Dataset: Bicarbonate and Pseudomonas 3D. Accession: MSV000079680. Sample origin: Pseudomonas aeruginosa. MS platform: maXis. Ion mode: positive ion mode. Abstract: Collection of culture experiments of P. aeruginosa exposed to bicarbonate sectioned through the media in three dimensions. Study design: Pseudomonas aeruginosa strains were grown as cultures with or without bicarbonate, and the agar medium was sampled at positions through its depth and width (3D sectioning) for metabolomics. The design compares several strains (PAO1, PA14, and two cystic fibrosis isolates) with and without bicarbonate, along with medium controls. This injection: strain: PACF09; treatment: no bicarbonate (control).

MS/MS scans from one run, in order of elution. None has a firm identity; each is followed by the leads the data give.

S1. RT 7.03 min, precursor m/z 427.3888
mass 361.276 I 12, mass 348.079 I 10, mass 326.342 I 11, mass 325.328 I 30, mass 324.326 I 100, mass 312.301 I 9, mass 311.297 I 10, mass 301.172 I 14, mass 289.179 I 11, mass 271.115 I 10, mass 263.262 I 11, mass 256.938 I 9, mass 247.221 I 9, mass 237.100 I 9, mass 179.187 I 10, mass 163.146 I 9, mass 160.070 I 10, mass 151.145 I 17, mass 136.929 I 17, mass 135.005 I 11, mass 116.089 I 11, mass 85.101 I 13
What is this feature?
Ion formula probably C25H51N2O3+. Much of the strong signal is not assigned to this ion.

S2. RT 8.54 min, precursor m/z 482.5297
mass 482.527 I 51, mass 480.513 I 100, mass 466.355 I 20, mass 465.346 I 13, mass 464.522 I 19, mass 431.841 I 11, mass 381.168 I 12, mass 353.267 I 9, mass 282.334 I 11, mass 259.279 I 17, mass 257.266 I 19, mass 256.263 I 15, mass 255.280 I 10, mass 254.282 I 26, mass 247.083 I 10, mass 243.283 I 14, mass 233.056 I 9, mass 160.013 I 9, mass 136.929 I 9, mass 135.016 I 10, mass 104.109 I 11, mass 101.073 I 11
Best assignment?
Formula candidates: C32H68NO+, score 0.56. Top candidate: [M+H]+ of C32H67NO. Under C32H68NO+: main product ions: 464.522 C32H66N+, 256.263 C16H34NO+, 254.282 C17H36N+.

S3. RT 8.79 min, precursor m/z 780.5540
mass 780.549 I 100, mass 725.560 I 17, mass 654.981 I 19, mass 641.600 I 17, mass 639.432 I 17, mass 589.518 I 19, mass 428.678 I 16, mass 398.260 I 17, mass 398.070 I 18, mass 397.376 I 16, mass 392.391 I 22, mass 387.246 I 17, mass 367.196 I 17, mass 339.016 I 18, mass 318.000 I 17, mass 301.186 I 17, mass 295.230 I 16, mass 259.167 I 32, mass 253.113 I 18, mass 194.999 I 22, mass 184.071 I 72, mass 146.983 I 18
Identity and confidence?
Ion formula probably C44H79NO8P+.

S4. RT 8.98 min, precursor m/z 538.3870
mass 536.554 I 11, mass 489.115 I 10, mass 477.332 I 10 label C25H50O6P+, mass 403.207 I 10, mass 398.370 I 38, mass 397.365 I 100 label C25H49O3+, mass 390.712 I 10, mass 366.375 I 44 label C24H48NO+, mass 358.160 I 10, mass 282.278 I 17 label C18H36NO+, mass 282.174 I 10, mass 266.178 I 12, mass 264.269 I 16 label C18H34N+, mass 254.982 I 10, mass 213.110 I 10 label C11H17O4+, mass 181.046 I 11, mass 178.058 I 11, mass 163.156 I 13, mass 121.100 I 10 label C9H13+, mass 116.076 I 11, mass 113.133 I 10 label C8H17+, mass 102.067 I 14
Which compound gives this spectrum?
Ion formula probably C27H57NO7P+.

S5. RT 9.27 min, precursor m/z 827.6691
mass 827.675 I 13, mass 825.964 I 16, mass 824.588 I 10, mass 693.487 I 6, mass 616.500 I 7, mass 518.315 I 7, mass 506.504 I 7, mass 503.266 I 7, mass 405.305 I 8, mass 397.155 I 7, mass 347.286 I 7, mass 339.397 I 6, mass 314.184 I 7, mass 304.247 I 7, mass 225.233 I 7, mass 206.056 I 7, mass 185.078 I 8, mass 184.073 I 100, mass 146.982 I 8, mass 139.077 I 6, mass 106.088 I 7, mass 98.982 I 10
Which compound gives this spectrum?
A weak lead: PC O-40:3, C48H92NO7P, [M+H]+. The selected precursor is its M+1 isotope peak.

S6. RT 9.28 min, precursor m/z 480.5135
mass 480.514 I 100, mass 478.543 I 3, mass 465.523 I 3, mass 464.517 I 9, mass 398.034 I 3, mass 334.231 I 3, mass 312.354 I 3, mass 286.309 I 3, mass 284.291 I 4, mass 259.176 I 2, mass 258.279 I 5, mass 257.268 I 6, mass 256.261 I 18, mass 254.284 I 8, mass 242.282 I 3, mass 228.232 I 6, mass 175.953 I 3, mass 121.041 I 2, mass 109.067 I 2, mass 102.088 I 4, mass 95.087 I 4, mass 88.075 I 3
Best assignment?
Ion formula probably C32H66NO+.

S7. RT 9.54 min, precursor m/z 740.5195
mass 740.518 I 88 label precursor, mass 604.542 I 24, mass 603.536 I 100 label C39H71O4+, mass 601.520 I 33 label C39H69O4+, mass 600.503 I 58, mass 599.502 I 64 label C39H67O4+, mass 578.516 I 38 label C36H68NO4+, mass 577.514 I 27, mass 565.513 I 27, mass 551.504 I 40 label C35H67O4+, mass 417.332 I 28, mass 385.228 I 40, mass 363.264 I 25 label C19H40O4P+, mass 313.273 I 37 label C19H37O3+, mass 265.250 I 35, mass 260.167 I 40, mass 184.074 I 88, mass 164.007 I 49, mass 120.965 I 59, mass 109.100 I 30 label C8H13+, mass 99.941 I 26, mass 83.083 I 25
What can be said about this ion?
Ion formula probably C41H75NO8P+. Class: Glycerophospholipids.

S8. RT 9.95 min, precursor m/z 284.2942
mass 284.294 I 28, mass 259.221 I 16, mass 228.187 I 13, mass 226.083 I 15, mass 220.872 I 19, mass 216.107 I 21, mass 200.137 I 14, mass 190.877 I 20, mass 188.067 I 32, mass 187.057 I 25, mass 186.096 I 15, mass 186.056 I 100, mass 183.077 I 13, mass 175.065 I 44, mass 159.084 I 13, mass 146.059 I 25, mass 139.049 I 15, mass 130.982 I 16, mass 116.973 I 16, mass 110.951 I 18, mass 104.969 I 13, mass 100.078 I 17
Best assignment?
Ion formula probably C18H38NO+. Much of the strong signal is not assigned to this ion.
